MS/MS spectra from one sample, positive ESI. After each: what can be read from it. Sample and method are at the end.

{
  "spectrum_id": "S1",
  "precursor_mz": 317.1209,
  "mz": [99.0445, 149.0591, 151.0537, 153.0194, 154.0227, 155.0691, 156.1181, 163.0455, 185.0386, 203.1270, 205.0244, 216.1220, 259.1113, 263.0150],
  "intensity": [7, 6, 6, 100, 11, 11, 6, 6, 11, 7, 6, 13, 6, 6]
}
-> Losses from the precursor: C6H10O5 to 155.0691. Low-mass fragments fit 99.0445 C5H7O2+. Retention 1.6 min.

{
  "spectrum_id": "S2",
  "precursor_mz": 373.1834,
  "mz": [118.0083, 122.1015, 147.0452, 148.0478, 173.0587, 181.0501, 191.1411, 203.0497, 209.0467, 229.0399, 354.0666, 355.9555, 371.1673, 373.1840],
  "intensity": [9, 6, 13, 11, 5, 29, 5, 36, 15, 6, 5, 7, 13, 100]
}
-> Ion formula probably C16H30NaO8+. This spectrum alone may not be enough to confirm it. Retention 2.2 min.

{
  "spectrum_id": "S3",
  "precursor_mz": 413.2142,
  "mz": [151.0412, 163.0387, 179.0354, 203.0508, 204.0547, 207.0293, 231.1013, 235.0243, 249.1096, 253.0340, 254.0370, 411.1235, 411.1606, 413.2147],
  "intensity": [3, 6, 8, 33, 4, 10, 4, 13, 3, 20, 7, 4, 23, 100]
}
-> Unassigned. Retention 2.4 min.

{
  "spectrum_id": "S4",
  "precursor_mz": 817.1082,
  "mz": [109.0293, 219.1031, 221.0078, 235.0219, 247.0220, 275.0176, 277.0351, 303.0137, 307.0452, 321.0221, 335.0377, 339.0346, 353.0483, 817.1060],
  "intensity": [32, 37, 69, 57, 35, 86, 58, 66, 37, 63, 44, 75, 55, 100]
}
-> Ion C35H29O23+, likely [M+H]+ of C35H28O23; structure open. Retention 3.0 min.
Annotated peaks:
m/z 817.1060 precursor
m/z 339.0346 C14H11O10+
m/z 307.0452 C14H11O8+
m/z 277.0351 C13H9O7+
m/z 275.0176 C13H7O7+
m/z 109.0293 C6H5O2+

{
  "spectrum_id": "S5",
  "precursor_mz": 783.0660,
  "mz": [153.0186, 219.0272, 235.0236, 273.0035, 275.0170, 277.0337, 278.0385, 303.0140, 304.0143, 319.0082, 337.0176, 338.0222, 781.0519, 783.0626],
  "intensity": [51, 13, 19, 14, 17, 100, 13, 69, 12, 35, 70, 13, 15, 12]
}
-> Ion C34H23O22+, likely [M+H]+ of C34H22O22; structure open. Retention 3.0 min.
Annotated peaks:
m/z 783.0626 precursor
m/z 277.0337 C13H9O7+
m/z 235.0236 C11H7O6+
m/z 153.0186 C7H5O4+

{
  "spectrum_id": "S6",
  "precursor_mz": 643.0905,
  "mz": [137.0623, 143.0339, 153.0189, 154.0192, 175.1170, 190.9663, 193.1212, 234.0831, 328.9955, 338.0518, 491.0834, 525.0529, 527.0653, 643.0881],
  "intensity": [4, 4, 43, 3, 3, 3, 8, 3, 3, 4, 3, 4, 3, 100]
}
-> Ion formula probably C27H24NaO17+. Retention 3.2 min.
Annotated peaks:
m/z 643.0881 precursor
m/z 525.0529 C21H17O16+
m/z 491.0834 C22H19O13+
m/z 328.9955 C6H10NaO14+
m/z 190.9663 CH3O11+
m/z 153.0189 C7H5O4+
m/z 143.0339 C6H7O4+

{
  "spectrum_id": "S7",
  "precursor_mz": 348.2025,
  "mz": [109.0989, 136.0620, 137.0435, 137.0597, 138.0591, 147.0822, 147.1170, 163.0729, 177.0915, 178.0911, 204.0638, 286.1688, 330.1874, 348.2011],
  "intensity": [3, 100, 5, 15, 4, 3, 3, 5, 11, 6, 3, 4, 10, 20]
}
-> Unknown. Retention 3.5 min.

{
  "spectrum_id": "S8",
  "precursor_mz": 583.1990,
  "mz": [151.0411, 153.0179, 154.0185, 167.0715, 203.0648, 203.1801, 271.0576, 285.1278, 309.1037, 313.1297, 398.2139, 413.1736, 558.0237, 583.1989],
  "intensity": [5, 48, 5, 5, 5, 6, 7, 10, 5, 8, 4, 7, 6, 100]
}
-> Not annotated. Retention 3.5 min.

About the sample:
Organism: Acer (maple)
Mass spectrometer: maXis
Extract: dichloromethane-methanol (2:1)
Material: maple leaves
Method: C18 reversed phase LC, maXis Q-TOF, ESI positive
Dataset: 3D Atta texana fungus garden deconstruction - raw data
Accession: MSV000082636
